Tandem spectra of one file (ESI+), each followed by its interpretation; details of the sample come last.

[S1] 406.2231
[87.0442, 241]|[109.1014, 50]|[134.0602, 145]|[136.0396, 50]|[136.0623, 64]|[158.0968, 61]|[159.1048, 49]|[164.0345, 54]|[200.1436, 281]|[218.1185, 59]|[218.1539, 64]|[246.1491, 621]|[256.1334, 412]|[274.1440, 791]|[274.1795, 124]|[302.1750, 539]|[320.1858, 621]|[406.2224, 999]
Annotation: Tentative composition C22H32NO6+. (p = 0.59). RT = 9.9 min.
Fragment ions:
- 406.2224 C22H32NO6+ (precursor)
- 320.1858 C18H26NO4+ loss of C4H6O2
- 302.1750 C18H24NO3+
- 274.1795 C17H24NO2+
- 274.1440 C16H20NO3+
- 256.1334 C16H18NO2+
- 246.1491 C15H20NO2+
- 218.1539 C14H20NO+
- 218.1185 C13H16NO2+
- 200.1436 C14H18N+
- 164.0345 C8H6NO3+
- 158.0968 C11H12N+
- 136.0396 C7H6NO2+
- 134.0602 C8H8NO+
- 109.1014 C8H13+
- 87.0442 C4H7O2+

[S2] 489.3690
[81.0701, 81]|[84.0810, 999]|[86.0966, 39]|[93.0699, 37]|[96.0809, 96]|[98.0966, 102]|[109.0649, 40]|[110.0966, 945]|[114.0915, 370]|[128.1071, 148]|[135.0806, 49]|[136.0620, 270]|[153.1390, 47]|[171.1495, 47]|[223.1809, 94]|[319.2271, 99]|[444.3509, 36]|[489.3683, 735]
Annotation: Tentative composition C29H49N2O4+. (p = 0.79). RT = 9.9 min.
Fragment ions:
- 489.3683 C29H49N2O4+ (precursor)
- 319.2271 C20H31O3+
- 223.1809 C13H23N2O+
- 171.1495 C9H19N2O+
- 153.1390 C9H17N2+
- 135.0806 C9H11O+
- 128.1071 C7H14NO+
- 114.0915 C6H12NO+
- 110.0966 C7H12N+
- 109.0649 C7H9O+
- 98.0966 C6H12N+
- 96.0809 C6H10N+
- 84.0810 C5H10N+
- 81.0701 C6H9+

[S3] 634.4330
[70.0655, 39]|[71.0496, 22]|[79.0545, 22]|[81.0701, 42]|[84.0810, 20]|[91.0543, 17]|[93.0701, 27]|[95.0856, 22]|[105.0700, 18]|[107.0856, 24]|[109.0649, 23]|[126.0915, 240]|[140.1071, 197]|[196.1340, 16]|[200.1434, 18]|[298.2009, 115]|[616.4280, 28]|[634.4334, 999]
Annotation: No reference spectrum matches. Formula candidates: C36H60NO8+ 0.62. Under C36H60NO8+: peaks explained: 298.2009 C16H28NO4+, 200.1434 C14H18N+, 196.1340 C11H18NO2+, 140.1071 C8H14NO+, 126.0915 C7H12NO+, 109.0649 C7H9O+, 107.0856 C8H11+, 105.0700 C8H9+, 95.0856 C7H11+, 93.0701 C7H9+, 91.0543 C7H7+, 84.0810 C5H10N+, 81.0701 C6H9+, 79.0545 C6H7+, 71.0496 C4H7O+, 70.0655 C4H8N+. RT = 10.0 min

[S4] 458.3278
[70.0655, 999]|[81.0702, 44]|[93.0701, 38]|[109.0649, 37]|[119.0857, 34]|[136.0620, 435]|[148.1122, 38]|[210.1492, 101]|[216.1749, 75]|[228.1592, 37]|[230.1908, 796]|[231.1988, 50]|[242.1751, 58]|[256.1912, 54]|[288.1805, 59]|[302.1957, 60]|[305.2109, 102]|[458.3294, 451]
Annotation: Tentative composition C28H44NO4+. The call may need more than this one scan. (p = 0.61). RT = 10.1 min.
Fragment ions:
- 458.3294 C28H44NO4+ (precursor)
- 305.2109 C19H29O3+
- 256.1912 C14H26NO3+
- 242.1751 C13H24NO3+
- 230.1908 C16H24N+
- 216.1749 C15H22N+
- 210.1492 C12H20NO2+
- 81.0702 C6H9+

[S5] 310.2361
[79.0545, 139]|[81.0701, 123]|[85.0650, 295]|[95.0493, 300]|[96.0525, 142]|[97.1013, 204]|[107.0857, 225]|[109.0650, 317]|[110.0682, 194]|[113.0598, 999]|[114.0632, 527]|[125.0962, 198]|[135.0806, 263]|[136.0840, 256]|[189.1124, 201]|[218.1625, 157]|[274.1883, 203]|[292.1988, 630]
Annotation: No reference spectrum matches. No confident formula. Fragments with one fitting formula: 135.0806 C9H11O+, 125.0962 C8H13O+, 113.0598 C6H9O2+, 109.0650 C7H9O+, 107.0857 C8H11+, 97.1013 C7H13+, 95.0493 C6H7O+, 85.0650 C5H9O+, 81.0701 C6H9+, 79.0545 C6H7+. RT = 10.7 min

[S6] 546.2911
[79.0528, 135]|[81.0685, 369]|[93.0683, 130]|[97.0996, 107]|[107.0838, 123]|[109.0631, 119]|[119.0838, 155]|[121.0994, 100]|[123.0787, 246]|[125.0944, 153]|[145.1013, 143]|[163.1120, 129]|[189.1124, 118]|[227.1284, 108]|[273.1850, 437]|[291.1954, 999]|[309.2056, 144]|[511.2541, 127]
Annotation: Likely formula C26H40O11 ([M+NH4]+, ion C26H44NO11+). A better scan would help confirm this. (p = 0.89). RT = 10.9 min.
Fragment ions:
- 511.2541 C26H39O10+ loss of H2O + NH3
- 309.2056 C18H29O4+
- 291.1954 C18H27O3+
- 273.1850 C18H25O2+
- 227.1284 C12H19O4+
- 189.1124 C9H17O4+
- 163.1120 C11H15O+
- 145.1013 C11H13+

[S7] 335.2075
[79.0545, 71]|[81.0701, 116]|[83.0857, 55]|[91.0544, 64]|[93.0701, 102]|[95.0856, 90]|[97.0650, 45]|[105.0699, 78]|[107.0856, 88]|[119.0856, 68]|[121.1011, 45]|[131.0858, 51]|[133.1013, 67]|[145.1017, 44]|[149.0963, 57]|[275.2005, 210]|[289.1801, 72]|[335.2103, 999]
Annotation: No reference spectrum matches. Formula candidates: C17H27N4O3+ 0.36. Fragments with one fitting formula: 133.1013 C10H13+, 131.0858 C10H11+, 121.1011 C9H13+, 119.0856 C9H11+, 107.0856 C8H11+, 105.0699 C8H9+, 97.0650 C6H9O+, 95.0856 C7H11+, 93.0701 C7H9+, 91.0544 C7H7+, 83.0857 C6H11+, 81.0701 C6H9+, 79.0545 C6H7+. Possible markers: 91.0544 (benzyl or tropylium). RT = 11.2 min

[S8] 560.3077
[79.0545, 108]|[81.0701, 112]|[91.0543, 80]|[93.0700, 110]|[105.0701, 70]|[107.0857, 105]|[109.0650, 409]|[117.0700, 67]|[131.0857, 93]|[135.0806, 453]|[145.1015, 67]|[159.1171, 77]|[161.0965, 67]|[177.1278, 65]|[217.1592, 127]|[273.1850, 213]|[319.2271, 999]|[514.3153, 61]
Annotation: Likely formula C27H42O11 ([M+NH4]+, ion C27H46NO11+). Another ion of the same compound would help confirm this. (p = 0.79). RT = 11.2 min.
Fragment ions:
- 319.2271 C20H31O3+
- 273.1850 C18H25O2+
- 217.1592 C15H21O+
- 177.1278 C12H17O+
- 161.0965 C11H13O+
- 159.1171 C12H15+
- 145.1015 C11H13+
- 135.0806 C9H11O+
- 131.0857 C10H11+
- 117.0700 C9H9+
- 109.0650 C7H9O+
- 107.0857 C8H11+
- 105.0701 C8H9+
- 93.0700 C7H9+
- 91.0543 C7H7+
- 81.0701 C6H9+
- 79.0545 C6H7+

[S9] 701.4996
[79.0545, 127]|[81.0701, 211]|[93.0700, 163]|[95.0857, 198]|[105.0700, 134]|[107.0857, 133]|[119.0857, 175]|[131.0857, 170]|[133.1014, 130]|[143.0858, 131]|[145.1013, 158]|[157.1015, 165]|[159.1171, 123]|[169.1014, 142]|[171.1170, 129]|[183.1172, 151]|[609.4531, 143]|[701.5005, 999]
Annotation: Tentative composition C42H69O8+. (p = 0.57). RT = 11.3 min.
Fragment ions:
- 701.5005 C42H69O8+ (precursor)
- 609.4531 C39H61O5+ loss of C3H8O3
- 183.1172 C14H15+
- 171.1170 C13H15+
- 169.1014 C13H13+
- 159.1171 C12H15+
- 157.1015 C12H13+
- 145.1013 C11H13+
- 143.0858 C11H11+
- 133.1014 C10H13+
- 131.0857 C10H11+
- 119.0857 C9H11+
- 107.0857 C8H11+
- 105.0700 C8H9+
- 95.0857 C7H11+
- 93.0700 C7H9+
- 81.0701 C6H9+
- 79.0545 C6H7+

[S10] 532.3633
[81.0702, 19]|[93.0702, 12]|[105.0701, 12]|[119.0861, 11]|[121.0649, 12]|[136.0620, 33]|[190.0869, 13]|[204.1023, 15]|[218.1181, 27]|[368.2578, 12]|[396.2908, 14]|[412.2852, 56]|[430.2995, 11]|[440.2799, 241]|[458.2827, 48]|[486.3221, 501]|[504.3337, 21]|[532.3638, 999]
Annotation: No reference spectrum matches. No confident formula. Mass differences fit C2H6O to 486.3221. Fragments with one fitting formula: 136.0620 C5H6N5+. RT = 11.3 min

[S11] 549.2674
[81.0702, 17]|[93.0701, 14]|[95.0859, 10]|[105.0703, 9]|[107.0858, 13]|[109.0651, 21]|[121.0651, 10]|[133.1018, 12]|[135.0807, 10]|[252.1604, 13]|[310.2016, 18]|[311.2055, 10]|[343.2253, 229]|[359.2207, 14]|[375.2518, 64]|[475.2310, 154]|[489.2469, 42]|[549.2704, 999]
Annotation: Likely formula C27H42O10 ([M+Na]+, ion C27H42NaO10+). (p = 0.90). RT = 11.6 min.
Fragment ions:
- 549.2704 C27H42NaO10+ (precursor)
- 489.2469 C25H38NaO8+ loss of C2H4O2
- 475.2310 C24H36NaO8+ loss of C3H6O2
- 375.2518 C21H36NaO4+
- 343.2253 C20H32NaO3+
- 311.2055 C14H31O7+
- 135.0807 C9H11O+
- 133.1018 C10H13+
- 121.0651 C8H9O+
- 109.0651 C7H9O+
- 107.0858 C8H11+
- 105.0703 C8H9+
- 95.0859 C7H11+
- 93.0701 C7H9+
- 81.0702 C6H9+

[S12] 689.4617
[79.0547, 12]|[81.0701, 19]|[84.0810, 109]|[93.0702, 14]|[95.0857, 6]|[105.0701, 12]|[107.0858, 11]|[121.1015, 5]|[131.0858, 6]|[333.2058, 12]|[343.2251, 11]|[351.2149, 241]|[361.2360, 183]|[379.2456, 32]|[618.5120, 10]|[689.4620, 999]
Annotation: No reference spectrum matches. No confident formula. Fragments with one fitting formula: 105.0701 C8H9+, 93.0702 C7H9+, 84.0810 C5H10N+, 81.0701 C6H9+, 79.0547 C6H7+. Possible markers: 84.0810 (lysine or pipecolate immonium). RT = 12.1 min

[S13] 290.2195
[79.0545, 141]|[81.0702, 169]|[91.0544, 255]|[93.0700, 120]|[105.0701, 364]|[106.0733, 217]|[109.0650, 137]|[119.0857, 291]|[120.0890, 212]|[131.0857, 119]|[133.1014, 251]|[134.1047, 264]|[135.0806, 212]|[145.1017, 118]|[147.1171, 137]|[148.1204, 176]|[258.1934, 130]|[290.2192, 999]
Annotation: Composition C19H29O2+; not identified further. The selected precursor is its M+1 isotope peak. (p = 0.97). RT = 12.2 min

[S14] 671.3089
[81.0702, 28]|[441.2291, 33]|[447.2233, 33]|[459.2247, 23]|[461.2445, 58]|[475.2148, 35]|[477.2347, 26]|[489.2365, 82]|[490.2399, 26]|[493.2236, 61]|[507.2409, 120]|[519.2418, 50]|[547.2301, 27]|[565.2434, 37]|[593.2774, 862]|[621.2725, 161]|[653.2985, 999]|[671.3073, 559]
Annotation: Tentative composition C37H43N4O8+. (p = 0.65). RT = 12.3 min.
Fragment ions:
- 671.3073 C37H43N4O8+ (precursor)
- 653.2985 C37H41N4O7+ loss of H2O
- 621.2725 C36H37N4O6+ loss of CH6O2
- 593.2774 C35H37N4O5+ loss of C2H6O3
- 461.2445 C28H33N2O4+

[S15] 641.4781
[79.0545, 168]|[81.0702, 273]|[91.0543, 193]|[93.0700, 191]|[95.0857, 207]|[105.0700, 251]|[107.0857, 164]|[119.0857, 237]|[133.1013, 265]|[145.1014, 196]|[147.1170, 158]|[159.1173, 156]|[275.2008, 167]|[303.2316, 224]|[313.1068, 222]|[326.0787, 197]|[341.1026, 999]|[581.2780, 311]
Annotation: Composition C40H65O6+; not identified further. (p = 0.92). RT = 12.5 min.
Fragment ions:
- 313.1068 C18H17O5+
- 303.2316 C20H31O2+
- 275.2008 C18H27O2+
- 159.1173 C12H15+
- 147.1170 C11H15+
- 145.1014 C11H13+
- 133.1013 C10H13+
- 119.0857 C9H11+
- 107.0857 C8H11+
- 105.0700 C8H9+
- 95.0857 C7H11+
- 93.0700 C7H9+
- 91.0543 C7H7+
- 81.0702 C6H9+
- 79.0545 C6H7+

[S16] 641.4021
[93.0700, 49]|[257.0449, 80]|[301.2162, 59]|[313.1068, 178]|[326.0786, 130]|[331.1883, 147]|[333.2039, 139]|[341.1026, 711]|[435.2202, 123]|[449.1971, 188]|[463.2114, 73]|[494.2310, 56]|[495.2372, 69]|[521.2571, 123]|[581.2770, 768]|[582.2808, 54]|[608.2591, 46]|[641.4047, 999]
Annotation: Tentative composition C36H58NaO8+. RT = 12.6 min

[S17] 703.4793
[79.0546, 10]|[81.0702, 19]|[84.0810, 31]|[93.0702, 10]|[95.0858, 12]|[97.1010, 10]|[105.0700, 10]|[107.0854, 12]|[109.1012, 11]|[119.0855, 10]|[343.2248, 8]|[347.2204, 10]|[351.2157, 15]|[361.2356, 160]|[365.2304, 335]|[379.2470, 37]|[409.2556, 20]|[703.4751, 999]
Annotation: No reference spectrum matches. No confident formula. Fragments with one fitting formula: 84.0810 C5H10N+, 81.0702 C6H9+. RT = 12.7 min

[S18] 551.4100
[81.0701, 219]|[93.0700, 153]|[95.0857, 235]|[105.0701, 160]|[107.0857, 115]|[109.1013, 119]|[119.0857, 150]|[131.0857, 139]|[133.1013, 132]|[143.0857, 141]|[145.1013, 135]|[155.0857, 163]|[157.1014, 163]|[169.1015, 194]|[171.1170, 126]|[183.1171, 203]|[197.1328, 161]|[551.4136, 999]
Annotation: Tentative composition C36H55O4+. (p = 0.83). RT = 12.9 min.
Fragment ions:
- 551.4136 C36H55O4+ (precursor)
- 197.1328 C15H17+
- 183.1171 C14H15+
- 171.1170 C13H15+
- 169.1015 C13H13+
- 157.1014 C12H13+
- 155.0857 C12H11+
- 145.1013 C11H13+
- 143.0857 C11H11+
- 133.1013 C10H13+
- 131.0857 C10H11+
- 119.0857 C9H11+
- 109.1013 C8H13+
- 107.0857 C8H11+
- 105.0701 C8H9+
- 95.0857 C7H11+
- 93.0700 C7H9+
- 81.0701 C6H9+

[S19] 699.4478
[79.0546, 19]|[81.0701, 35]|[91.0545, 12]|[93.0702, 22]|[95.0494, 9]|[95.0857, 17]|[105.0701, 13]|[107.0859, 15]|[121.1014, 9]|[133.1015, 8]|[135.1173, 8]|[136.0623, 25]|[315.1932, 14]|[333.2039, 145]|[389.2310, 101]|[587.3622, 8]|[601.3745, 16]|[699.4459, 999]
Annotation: Tentative composition C39H64NaO9+. (p = 0.51). RT = 13.0 min.
Fragment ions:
- 699.4459 C39H64NaO9+ (precursor)
- 389.2310 C21H34NaO5+
- 333.2039 C18H30NaO4+
- 315.1932 C18H28NaO3+
- 135.1173 C10H15+
- 133.1015 C10H13+
- 121.1014 C9H13+
- 107.0859 C8H11+
- 105.0701 C8H9+
- 95.0857 C7H11+
- 95.0494 C6H7O+
- 93.0702 C7H9+
- 91.0545 C7H7+
- 81.0701 C6H9+
- 79.0546 C6H7+

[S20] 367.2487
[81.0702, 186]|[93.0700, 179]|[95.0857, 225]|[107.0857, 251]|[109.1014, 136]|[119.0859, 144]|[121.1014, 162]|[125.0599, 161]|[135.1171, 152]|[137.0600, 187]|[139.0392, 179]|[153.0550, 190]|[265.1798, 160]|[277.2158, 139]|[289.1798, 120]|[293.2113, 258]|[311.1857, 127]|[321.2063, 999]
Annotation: Likely formula C21H34O5 ([M+H]+, ion C21H35O5+). (p = 0.77). RT = 13.3 min.
Fragment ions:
- 321.2063 C19H29O4+ loss of C2H6O
- 311.1857 C17H27O5+ loss of C4H8
- 293.2113 C18H29O3+ loss of C3H6O2
- 289.1798 C18H25O3+ loss of C3H10O2
- 277.2158 C18H29O2+ loss of C3H6O3
- 265.1798 C16H25O3+
- 153.0550 C8H9O3+
- 139.0392 C7H7O3+
- 137.0600 C8H9O2+
- 135.1171 C10H15+
- 125.0599 C7H9O2+
- 121.1014 C9H13+
- 119.0859 C9H11+
- 109.1014 C8H13+
- 107.0857 C8H11+
- 95.0857 C7H11+
- 93.0700 C7H9+
- 81.0702 C6H9+

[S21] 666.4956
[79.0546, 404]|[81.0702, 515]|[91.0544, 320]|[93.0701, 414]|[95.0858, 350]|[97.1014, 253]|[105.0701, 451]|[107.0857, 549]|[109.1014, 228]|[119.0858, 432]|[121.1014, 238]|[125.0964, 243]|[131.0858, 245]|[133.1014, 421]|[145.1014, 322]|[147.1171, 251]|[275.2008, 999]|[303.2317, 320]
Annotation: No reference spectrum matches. Formula candidates: C38H68NO8+ 0.56. Top candidate: [M+H]+ of C38H67NO8. Under C38H68NO8+: main product ions: 303.2317 C20H31O2+, 275.2008 C18H27O2+, 147.1171 C11H15+, 145.1014 C11H13+, 133.1014 C10H13+, 131.0858 C10H11+, 125.0964 C8H13O+, 121.1014 C9H13+, 119.0858 C9H11+, 109.1014 C8H13+, 107.0857 C8H11+, 105.0701 C8H9+, 97.1014 C7H13+, 95.0858 C7H11+, 93.0701 C7H9+, 91.0544 C7H7+, 81.0702 C6H9+, 79.0546 C6H7+. RT = 13.3 min

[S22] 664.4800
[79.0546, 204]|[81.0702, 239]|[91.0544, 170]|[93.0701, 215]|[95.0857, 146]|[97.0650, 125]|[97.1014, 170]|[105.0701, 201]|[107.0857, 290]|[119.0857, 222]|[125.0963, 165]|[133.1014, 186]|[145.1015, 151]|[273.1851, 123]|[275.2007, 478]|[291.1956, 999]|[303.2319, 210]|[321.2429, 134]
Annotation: Likely formula C38H62O8 ([M+NH4]+, ion C38H66NO8+). Another ion of the same compound would help confirm this. (p = 0.79). RT = 13.5 min.
Fragment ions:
- 321.2429 C20H33O3+
- 303.2319 C20H31O2+
- 291.1956 C18H27O3+
- 275.2007 C18H27O2+
- 273.1851 C18H25O2+
- 145.1015 C11H13+
- 133.1014 C10H13+
- 125.0963 C8H13O+
- 119.0857 C9H11+
- 107.0857 C8H11+
- 105.0701 C8H9+
- 97.1014 C7H13+
- 97.0650 C6H9O+
- 95.0857 C7H11+
- 93.0701 C7H9+
- 91.0544 C7H7+
- 81.0702 C6H9+
- 79.0546 C6H7+

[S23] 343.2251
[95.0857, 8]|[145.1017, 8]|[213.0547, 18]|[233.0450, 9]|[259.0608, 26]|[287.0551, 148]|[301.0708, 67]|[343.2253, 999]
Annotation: Composition C20H32NaO3+; not identified further. Another ion of the same compound would help confirm this. RT = 13.6 min

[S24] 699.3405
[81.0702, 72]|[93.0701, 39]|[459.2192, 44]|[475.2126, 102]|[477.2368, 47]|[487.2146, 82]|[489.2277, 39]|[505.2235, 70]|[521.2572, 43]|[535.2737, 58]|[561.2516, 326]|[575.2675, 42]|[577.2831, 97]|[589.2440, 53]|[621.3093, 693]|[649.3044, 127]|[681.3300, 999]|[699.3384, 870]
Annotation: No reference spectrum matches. No confident formula. Mass differences fit H2O to 681.3300. Fragments with one fitting formula: 81.0702 C6H9+. RT = 13.6 min

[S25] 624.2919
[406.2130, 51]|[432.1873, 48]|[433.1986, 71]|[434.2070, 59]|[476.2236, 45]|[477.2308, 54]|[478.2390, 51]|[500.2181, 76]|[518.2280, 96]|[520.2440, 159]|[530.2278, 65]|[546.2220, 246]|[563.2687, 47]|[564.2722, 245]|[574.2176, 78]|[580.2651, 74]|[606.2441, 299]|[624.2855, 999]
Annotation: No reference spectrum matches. No confident formula. Mass differences fit C2H4O2 to 564.2722. RT = 13.7 min

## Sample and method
Organism listed for the study: Solanum lycopersicum
Mass spectrometer: Q Exactive
Method: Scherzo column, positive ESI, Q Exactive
Material: soil
Extract: methanol-water (1:1)
Title: Tomato Endophyte Positive Mode
Keywords: Tomato, Endophyte
Accession: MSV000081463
